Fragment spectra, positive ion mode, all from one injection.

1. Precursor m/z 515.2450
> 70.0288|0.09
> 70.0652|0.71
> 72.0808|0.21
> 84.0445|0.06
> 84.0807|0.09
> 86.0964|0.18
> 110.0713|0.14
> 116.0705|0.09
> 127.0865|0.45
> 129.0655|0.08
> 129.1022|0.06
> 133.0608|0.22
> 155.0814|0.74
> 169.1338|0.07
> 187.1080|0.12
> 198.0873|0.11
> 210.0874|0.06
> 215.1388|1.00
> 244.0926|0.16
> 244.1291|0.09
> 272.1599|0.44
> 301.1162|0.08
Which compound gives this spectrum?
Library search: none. Formula: undetermined. Low-mass fragments fit 169.1338 C9H17N2O+, 155.0814 C7H11N2O2+, 129.1022 C6H13N2O+, 129.0655 C5H9N2O2+, 127.0865 C6H11N2O+, 116.0705 C5H10NO2+, 110.0713 C5H8N3+, 86.0964 C5H12N+, 84.0807 C5H10N+, 84.0445 C4H6NO+, 72.0808 C4H10N+, 70.0652 C4H8N+, 70.0288 C3H4NO+. Possible markers: 86.0964 (leucine or isoleucine immonium), 70.0652 (proline immonium). Eluted at 2.5 min.

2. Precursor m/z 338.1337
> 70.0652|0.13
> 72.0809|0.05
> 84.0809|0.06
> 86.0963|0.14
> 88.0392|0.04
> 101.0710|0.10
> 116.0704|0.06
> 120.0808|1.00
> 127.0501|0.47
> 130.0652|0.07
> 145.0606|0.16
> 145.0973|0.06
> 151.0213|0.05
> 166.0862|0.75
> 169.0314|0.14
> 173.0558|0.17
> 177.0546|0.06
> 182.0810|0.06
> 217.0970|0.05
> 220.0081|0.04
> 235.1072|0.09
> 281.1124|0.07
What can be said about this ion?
Likely Gly-Asp-Phe, NCC(=O)NC(CC(=O)O)C(=O)NC(Cc1ccccc1)C(=O)O or a close isomer (C15H19N3O6, [M+H]+). Eluted at 2.8 min.
Structure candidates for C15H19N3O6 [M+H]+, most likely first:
Gly-Asp-Phe, NCC(=O)NC(CC(=O)O)C(=O)NC(Cc1ccccc1)C(=O)O, p=0.71
none of these, p=0.29
Peak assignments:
281.1124 = C13H17N2O5+
235.1072 = C12H15N2O3+
217.0970 = C12H13N2O2+
182.0810 = C9H12NO3+
177.0546 = C10H9O3+
173.0558 = C6H9N2O4+
166.0862 = C9H12NO2+
145.0973 = C6H13N2O2+
145.0606 = C5H9N2O3+
130.0652 = C9H8N+
127.0501 = C5H7N2O2+
120.0808 = C8H10N+
116.0704 = C5H10NO2+
101.0710 = C4H9N2O+
88.0392 = C3H6NO2+
86.0963 = C5H12N+
84.0809 = C5H10N+
72.0809 = C4H10N+
70.0652 = C4H8N+

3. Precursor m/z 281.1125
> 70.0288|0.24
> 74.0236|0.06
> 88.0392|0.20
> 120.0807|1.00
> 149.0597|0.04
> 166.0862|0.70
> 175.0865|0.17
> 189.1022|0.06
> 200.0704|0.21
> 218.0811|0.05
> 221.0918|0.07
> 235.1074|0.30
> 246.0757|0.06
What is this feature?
Tentatively beta-aspartyl-phenylalanine, NC(CC(=O)NC(Cc1ccccc1)C(=O)O)C(=O)O (C13H16N2O5, [M+H]+). Eluted at 2.7 min.
Structure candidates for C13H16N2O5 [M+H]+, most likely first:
beta-aspartyl-phenylalanine, NC(CC(=O)NC(Cc1ccccc1)C(=O)O)C(=O)O, p=0.59
Asp-Phe, NC(CC(=O)O)C(=O)NC(Cc1ccccc1)C(=O)O, p=0.05
none of these, p=0.36
Peak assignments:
246.0757 = C13H12NO4+
235.1074 = C12H15N2O3+
221.0918 = C11H13N2O3+
218.0811 = C12H12NO3+
200.0704 = C12H10NO2+
189.1022 = C11H13N2O+
175.0865 = C10H11N2O+
166.0862 = C9H12NO2+
149.0597 = C9H9O2+
120.0807 = C8H10N+
88.0392 = C3H6NO2+
74.0236 = C2H4NO2+
70.0288 = C3H4NO+

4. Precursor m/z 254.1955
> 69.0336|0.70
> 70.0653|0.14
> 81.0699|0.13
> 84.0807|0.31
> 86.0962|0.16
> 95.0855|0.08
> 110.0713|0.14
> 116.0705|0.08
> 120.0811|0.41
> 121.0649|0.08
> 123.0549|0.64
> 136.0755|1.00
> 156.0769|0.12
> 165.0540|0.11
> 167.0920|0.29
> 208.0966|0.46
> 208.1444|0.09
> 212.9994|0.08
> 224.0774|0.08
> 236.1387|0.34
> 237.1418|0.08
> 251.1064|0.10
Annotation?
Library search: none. Formula: undetermined. Low-mass fragments fit 95.0855 C7H11+, 84.0807 C5H10N+, 81.0699 C6H9+, 70.0653 C4H8N+. Possible markers: 84.0807 (lysine or pipecolate immonium). Eluted at 2.8 min.

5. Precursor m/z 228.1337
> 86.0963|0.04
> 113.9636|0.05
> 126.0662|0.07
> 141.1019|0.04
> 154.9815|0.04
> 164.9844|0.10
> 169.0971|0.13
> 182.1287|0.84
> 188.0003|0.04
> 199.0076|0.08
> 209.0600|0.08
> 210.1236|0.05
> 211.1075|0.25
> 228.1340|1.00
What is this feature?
Tentative composition C10H18N3O3+. Another ion of the same compound would help confirm this. Eluted at 2.7 min.
Peak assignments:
228.1340 = C10H18N3O3+ precursor
211.1075 = C10H15N2O3+
210.1236 = C10H16N3O2+
182.1287 = C9H16N3O+
169.0971 = C8H13N2O2+
141.1019 = C7H13N2O+
126.0662 = C5H8N3O+
86.0963 = C5H12N+

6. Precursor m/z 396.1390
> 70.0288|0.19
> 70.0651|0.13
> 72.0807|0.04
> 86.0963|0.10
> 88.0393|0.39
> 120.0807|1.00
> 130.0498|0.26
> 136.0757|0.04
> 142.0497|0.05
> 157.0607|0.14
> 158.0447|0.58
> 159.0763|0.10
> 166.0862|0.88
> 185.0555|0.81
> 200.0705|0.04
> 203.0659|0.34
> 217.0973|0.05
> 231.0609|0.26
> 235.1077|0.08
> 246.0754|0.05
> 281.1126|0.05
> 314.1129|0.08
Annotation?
Tentatively Asp-Asp-Phe, NC(CC(=O)O)C(=O)NC(CC(=O)O)C(=O)NC(Cc1ccccc1)C(=O)O or a related isomer (C17H21N3O8, [M+H]+). Eluted at 2.7 min.
Structure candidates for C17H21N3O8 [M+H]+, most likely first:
NC(CC(=O)NC(CC(=O)O)C(=O)NC(Cc1ccccc1)C(=O)O)C(=O)O, p=0.20
Asp-Asp-Phe, NC(CC(=O)O)C(=O)NC(CC(=O)O)C(=O)NC(Cc1ccccc1)C(=O)O, p=0.16
none of these, p=0.64
Peak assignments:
314.1129 = C16H16N3O4+
281.1126 = C13H17N2O5+
246.0754 = C13H12NO4+
235.1077 = C12H15N2O3+
231.0609 = C8H11N2O6+
217.0973 = C12H13N2O2+
203.0659 = C7H11N2O5+
200.0705 = C12H10NO2+
185.0555 = C7H9N2O4+
166.0862 = C9H12NO2+
159.0763 = C6H11N2O3+
158.0447 = C6H8NO4+
157.0607 = C6H9N2O3+
142.0497 = C6H8NO3+
136.0757 = C8H10NO+
130.0498 = C5H8NO3+
120.0807 = C8H10N+
88.0393 = C3H6NO2+
86.0963 = C5H12N+
72.0807 = C4H10N+
70.0651 = C4H8N+
70.0288 = C3H4NO+

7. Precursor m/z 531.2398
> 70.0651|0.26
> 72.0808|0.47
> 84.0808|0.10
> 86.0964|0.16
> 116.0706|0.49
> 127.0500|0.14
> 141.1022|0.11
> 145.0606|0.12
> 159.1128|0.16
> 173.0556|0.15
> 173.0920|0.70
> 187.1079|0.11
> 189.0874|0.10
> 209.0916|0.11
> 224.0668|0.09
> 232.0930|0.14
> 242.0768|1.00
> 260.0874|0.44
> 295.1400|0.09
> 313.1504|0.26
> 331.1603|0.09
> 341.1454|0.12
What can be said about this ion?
Tentative composition C21H35N6O10+. The call may need more than this one scan. Eluted at 2.4 min.
Peak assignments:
295.1400 = C13H19N4O4+
260.0874 = C9H14N3O6+
242.0768 = C9H12N3O5+
232.0930 = C8H14N3O5+
224.0668 = C9H10N3O4+
209.0916 = C10H13N2O3+
187.1079 = C8H15N2O3+
173.0920 = C7H13N2O3+
173.0556 = C6H9N2O4+
159.1128 = C7H15N2O2+
145.0606 = C5H9N2O3+
141.1022 = C7H13N2O+
127.0500 = C5H7N2O2+
116.0706 = C5H10NO2+
86.0964 = C5H12N+
84.0808 = C5H10N+
72.0808 = C4H10N+
70.0651 = C4H8N+

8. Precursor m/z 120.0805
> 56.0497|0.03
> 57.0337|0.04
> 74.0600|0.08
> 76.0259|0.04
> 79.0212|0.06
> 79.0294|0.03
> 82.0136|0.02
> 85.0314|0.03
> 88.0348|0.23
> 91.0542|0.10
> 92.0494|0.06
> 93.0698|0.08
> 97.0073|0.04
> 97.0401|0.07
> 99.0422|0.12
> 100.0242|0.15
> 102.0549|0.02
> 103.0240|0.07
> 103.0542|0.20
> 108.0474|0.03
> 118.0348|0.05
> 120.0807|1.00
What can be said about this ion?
The ion is C8H10N+. May be an in-source fragment. Eluted at 2.8 min.

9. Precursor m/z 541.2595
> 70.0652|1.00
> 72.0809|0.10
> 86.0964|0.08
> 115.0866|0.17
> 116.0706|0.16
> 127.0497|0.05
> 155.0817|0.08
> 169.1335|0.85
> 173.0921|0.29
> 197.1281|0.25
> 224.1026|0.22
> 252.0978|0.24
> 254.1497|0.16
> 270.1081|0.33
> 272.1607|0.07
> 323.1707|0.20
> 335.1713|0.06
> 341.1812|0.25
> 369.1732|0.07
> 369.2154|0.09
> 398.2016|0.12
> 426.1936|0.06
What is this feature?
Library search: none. Ranked ion formulas (unconfirmed): C23H37N6O9+ (97% of fragment height). Low-mass fragments fit 173.0921 C7H13N2O3+, 169.1335 C9H17N2O+, 155.0817 C7H11N2O2+, 127.0497 C5H7N2O2+, 116.0706 C5H10NO2+, 115.0866 C5H11N2O+, 86.0964 C5H12N+, 72.0809 C4H10N+, 70.0652 C4H8N+. Possible markers: 70.0652 (proline immonium). Eluted at 2.7 min.

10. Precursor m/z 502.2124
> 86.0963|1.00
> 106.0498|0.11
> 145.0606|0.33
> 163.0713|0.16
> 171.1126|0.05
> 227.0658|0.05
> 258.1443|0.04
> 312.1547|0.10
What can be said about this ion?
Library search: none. Ranked ion formulas (unconfirmed): C20H32N5O10+ (100% of fragment height). Low-mass fragments fit 171.1126 C8H15N2O2+, 145.0606 C5H9N2O3+, 106.0498 C3H8NO3+, 86.0963 C5H12N+. Possible markers: 86.0963 (leucine or isoleucine immonium). Eluted at 2.7 min.

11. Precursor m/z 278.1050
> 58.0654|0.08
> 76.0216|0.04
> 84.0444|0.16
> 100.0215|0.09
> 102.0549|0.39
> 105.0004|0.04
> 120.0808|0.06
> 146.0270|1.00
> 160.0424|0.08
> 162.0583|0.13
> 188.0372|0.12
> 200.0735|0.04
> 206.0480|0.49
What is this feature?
Likely formula C11H19NO5S ([M+H]+, ion C11H20NO5S+). Eluted at 2.8 min.
Peak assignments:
206.0480 = C7H12NO4S+
200.0735 = C9H14NO2S+
188.0372 = C7H10NO3S+
162.0583 = C6H12NO2S+
160.0424 = C6H10NO2S+
146.0270 = C5H8NO2S+
120.0808 = C8H10N+
105.0004 = C3H5O2S+
102.0549 = C4H8NO2+
100.0215 = C4H6NS+
84.0444 = C4H6NO+
76.0216 = C2H6NS+
58.0654 = C3H8N+

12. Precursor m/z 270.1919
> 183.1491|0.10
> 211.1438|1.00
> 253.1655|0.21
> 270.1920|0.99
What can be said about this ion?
Tentatively cyclo(L-Leu-Arg), CC(C)CC1NC(=O)C(CCCNC(=N)N)NC1=O or a related isomer (C12H23N5O2, [M+H]+). Eluted at 2.5 min.
Structure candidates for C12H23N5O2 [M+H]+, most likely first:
cyclo(L-Leu-Arg), CC(C)CC1NC(=O)C(CCCNC(=N)N)NC1=O, p=0.36
CCC(C)C1NC(=O)C(CCCNC(=N)N)NC1=O (in silico), p=0.08
none of these, p=0.56
Peak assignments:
270.1920 = C12H24N5O2+ precursor
253.1655 = C12H21N4O2+
211.1438 = C11H19N2O2+
183.1491 = C10H19N2O+

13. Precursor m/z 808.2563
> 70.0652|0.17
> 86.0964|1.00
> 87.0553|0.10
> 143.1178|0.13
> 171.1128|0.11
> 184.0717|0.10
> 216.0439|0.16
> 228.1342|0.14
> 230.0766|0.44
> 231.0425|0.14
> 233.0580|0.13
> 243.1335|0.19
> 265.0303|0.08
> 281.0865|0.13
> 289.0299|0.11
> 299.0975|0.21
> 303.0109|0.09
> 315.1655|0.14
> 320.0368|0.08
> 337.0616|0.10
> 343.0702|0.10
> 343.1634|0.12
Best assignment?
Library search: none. Formula: undetermined. Low-mass fragments fit 171.1128 C8H15N2O2+, 143.1178 C7H15N2O+, 87.0553 C3H7N2O+, 86.0964 C5H12N+, 70.0652 C4H8N+. Possible markers: 70.0652 (proline immonium). Eluted at 2.7 min.

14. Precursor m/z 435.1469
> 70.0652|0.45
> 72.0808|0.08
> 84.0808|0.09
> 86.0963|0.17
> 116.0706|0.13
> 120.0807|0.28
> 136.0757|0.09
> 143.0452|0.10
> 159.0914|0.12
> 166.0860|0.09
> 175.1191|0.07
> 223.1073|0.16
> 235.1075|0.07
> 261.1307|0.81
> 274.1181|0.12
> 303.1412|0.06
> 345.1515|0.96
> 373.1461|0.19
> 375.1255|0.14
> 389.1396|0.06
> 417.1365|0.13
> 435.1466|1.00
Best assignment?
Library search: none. Ranked ion formulas (unconfirmed): C23H23N4O3S+ (97% of fragment height). Top candidate: [M+H]+ of C23H22N4O3S. If C23H23N4O3S+: peaks explained: 417.1365 C23H21N4O2S+, 375.1255 C21H19N4OS+, 274.1181 C14H16N3O3+, 235.1075 C12H15N2O3+, 223.1073 C11H15N2O3+, 166.0860 C9H12NO2+, 159.0914 C10H11N2+, 143.0452 C5H7N2O3+, 136.0757 C8H10NO+, 120.0807 C8H10N+, 116.0706 C5H10NO2+, 86.0963 C5H12N+, 84.0808 C5H10N+, 72.0808 C4H10N+, 70.0652 C4H8N+. Eluted at 2.8 min.

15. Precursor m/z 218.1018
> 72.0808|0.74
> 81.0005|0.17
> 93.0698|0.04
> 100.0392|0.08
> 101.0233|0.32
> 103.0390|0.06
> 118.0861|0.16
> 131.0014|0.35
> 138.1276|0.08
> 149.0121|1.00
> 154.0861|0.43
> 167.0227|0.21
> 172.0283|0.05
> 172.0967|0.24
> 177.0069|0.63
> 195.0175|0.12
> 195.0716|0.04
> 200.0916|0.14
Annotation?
The ion is C9H16NO5+. Much of the strong signal is not assigned to this ion. Eluted at 2.8 min.

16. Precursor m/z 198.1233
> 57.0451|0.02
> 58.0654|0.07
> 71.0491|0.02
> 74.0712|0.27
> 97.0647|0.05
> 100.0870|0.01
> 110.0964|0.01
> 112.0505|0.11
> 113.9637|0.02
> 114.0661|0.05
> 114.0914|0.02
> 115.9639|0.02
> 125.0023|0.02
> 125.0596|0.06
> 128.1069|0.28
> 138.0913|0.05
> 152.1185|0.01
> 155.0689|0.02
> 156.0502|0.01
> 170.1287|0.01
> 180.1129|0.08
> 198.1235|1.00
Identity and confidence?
Tentative composition C9H16N3O2+. Eluted at 2.6 min.
Peak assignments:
198.1235 = C9H16N3O2+ precursor
180.1129 = C9H14N3O+
170.1287 = C8H16N3O+
152.1185 = C8H14N3+
138.0913 = C8H12NO+
128.1069 = C7H14NO+
125.0596 = C7H9O2+
114.0914 = C6H12NO+
114.0661 = C4H8N3O+
112.0505 = C4H6N3O+
110.0964 = C7H12N+
100.0870 = C4H10N3+
97.0647 = C6H9O+
71.0491 = C4H7O+
58.0654 = C3H8N+
57.0451 = C2H5N2+

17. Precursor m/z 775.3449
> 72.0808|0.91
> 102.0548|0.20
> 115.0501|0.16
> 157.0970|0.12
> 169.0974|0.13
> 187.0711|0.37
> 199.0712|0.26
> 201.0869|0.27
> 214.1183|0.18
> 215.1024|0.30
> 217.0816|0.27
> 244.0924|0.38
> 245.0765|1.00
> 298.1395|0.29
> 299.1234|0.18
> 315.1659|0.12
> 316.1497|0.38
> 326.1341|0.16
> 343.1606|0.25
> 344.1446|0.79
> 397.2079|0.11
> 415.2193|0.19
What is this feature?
Tentative composition C40H51N6O8S+. Eluted at 2.4 min.
Peak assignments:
397.2079 = C18H29N4O6+
343.1606 = C14H23N4O6+
326.1341 = C14H20N3O6+
316.1497 = C13H22N3O6+
315.1659 = C13H23N4O5+
299.1234 = C13H19N2O6+
298.1395 = C13H20N3O5+
245.0765 = C9H13N2O6+
244.0924 = C9H14N3O5+
217.0816 = C8H13N2O5+
215.1024 = C9H15N2O4+
214.1183 = C9H16N3O3+
201.0869 = C8H13N2O4+
199.0712 = C8H11N2O4+
187.0711 = C7H11N2O4+
169.0974 = C8H13N2O2+
157.0970 = C7H13N2O2+
115.0501 = C4H7N2O2+
102.0548 = C4H8NO2+
72.0808 = C4H10N+

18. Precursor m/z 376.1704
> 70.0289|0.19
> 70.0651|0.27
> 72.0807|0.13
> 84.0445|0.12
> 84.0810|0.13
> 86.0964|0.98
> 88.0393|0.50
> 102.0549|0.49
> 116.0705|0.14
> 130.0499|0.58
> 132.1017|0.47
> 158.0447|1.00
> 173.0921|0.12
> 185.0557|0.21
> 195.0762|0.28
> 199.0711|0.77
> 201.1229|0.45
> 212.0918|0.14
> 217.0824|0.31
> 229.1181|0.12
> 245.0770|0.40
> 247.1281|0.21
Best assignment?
Tentative composition C15H26N3O8+. Eluted at 2.8 min.
Structure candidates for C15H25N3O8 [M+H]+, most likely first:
Glu-Asp-Leu, CC(C)CC(NC(=O)C(CC(=O)O)NC(=O)C(N)CCC(=O)O)C(=O)O, p=0.15
Asp-Glu-Leu, CC(C)CC(NC(=O)C(CCC(=O)O)NC(=O)C(N)CC(=O)O)C(=O)O, p=0.14
Glu-Asp-Ile, CCC(C)C(NC(=O)C(CC(=O)O)NC(=O)C(N)CCC(=O)O)C(=O)O, p=0.08
Asp-Glu-Ile, CCC(C)C(NC(=O)C(CCC(=O)O)NC(=O)C(N)CC(=O)O)C(=O)O, p=0.07
none of these, p=0.56
Peak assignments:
247.1281 = C10H19N2O5+
245.0770 = C9H13N2O6+
229.1181 = C10H17N2O4+
217.0824 = C8H13N2O5+
212.0918 = C10H14NO4+
201.1229 = C9H17N2O3+
199.0711 = C8H11N2O4+
195.0762 = C9H11N2O3+
185.0557 = C7H9N2O4+
173.0921 = C7H13N2O3+
158.0447 = C6H8NO4+
132.1017 = C6H14NO2+
130.0499 = C5H8NO3+
116.0705 = C5H10NO2+
102.0549 = C4H8NO2+
88.0393 = C3H6NO2+
86.0964 = C5H12N+
84.0810 = C5H10N+
84.0445 = C4H6NO+
72.0807 = C4H10N+
70.0651 = C4H8N+
70.0289 = C3H4NO+

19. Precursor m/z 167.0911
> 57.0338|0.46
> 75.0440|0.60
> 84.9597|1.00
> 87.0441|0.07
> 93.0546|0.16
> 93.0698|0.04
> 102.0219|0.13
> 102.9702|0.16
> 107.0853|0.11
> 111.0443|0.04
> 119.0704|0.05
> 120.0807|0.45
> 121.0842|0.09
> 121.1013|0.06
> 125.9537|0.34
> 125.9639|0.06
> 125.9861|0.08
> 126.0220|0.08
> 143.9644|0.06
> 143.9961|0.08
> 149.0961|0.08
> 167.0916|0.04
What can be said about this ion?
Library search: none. Formula: undetermined. Low-mass fragments fit 93.0546 C3H9O3+, 75.0440 C3H7O2+. Eluted at 2.8 min.

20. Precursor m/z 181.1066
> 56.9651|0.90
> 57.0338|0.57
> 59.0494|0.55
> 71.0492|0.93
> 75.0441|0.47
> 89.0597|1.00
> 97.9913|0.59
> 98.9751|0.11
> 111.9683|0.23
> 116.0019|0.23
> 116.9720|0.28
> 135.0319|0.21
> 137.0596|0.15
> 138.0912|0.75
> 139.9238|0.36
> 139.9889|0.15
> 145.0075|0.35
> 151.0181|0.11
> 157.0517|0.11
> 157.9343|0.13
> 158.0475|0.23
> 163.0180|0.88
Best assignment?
Likely formula C7H16O5 ([M+H]+, ion C7H17O5+). Much of the strong signal is not assigned to this ion. Eluted at 2.5 min.

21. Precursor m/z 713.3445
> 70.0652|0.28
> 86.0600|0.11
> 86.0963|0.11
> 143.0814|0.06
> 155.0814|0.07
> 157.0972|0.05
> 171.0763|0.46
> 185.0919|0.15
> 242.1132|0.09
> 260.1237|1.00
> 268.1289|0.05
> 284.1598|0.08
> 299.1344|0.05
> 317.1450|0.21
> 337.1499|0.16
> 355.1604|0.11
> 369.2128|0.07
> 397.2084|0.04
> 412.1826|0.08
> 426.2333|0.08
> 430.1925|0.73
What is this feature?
Tentative composition C30H49N8O12+. Eluted at 2.6 min.
Peak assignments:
284.1598 = C13H22N3O4+
268.1289 = C12H18N3O4+
260.1237 = C10H18N3O5+
242.1132 = C10H16N3O4+
185.0919 = C8H13N2O3+
171.0763 = C7H11N2O3+
157.0972 = C7H13N2O2+
155.0814 = C7H11N2O2+
143.0814 = C6H11N2O2+
86.0963 = C5H12N+
86.0600 = C4H8NO+
70.0652 = C4H8N+

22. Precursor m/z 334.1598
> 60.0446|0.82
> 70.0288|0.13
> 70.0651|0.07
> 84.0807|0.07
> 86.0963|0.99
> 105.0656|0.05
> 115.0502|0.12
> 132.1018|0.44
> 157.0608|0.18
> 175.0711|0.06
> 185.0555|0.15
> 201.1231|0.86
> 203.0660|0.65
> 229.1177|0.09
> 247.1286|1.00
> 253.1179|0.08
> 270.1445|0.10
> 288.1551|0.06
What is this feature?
Tentatively Ser-Asp-Ile, CCC(C)C(NC(=O)C(CC(=O)O)NC(=O)C(N)CO)C(=O)O or a related isomer (C13H23N3O7, [M+H]+). Eluted at 2.5 min.
Structure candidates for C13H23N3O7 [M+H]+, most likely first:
Ser-Asp-Ile, CCC(C)C(NC(=O)C(CC(=O)O)NC(=O)C(N)CO)C(=O)O, p=0.06
Ser-Asp-Leu, CC(C)CC(NC(=O)C(CC(=O)O)NC(=O)C(N)CO)C(=O)O, p=0.05
none of these, p=0.89
Peak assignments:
288.1551 = C12H22N3O5+
270.1445 = C12H20N3O4+
253.1179 = C12H17N2O4+
247.1286 = C10H19N2O5+
229.1177 = C10H17N2O4+
203.0660 = C7H11N2O5+
201.1231 = C9H17N2O3+
185.0555 = C7H9N2O4+
175.0711 = C6H11N2O4+
157.0608 = C6H9N2O3+
132.1018 = C6H14NO2+
115.0502 = C4H7N2O2+
105.0656 = C3H9N2O2+
86.0963 = C5H12N+
84.0807 = C5H10N+
70.0651 = C4H8N+
70.0288 = C3H4NO+
60.0446 = C2H6NO+

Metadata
Organism: Nasua nasua
Instrument: Q Exactive
Preparation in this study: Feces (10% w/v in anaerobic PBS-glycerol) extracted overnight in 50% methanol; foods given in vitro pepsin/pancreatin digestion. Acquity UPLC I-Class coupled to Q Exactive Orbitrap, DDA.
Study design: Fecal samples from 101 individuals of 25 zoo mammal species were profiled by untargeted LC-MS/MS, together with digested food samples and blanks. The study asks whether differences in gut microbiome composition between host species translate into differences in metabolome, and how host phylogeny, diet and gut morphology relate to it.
Extract: 50% methanol
Material: feces
Method: LC-MS/MS, Q Exactive, DDA
Title: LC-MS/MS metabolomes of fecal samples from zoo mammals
Tags: Feces
MassIVE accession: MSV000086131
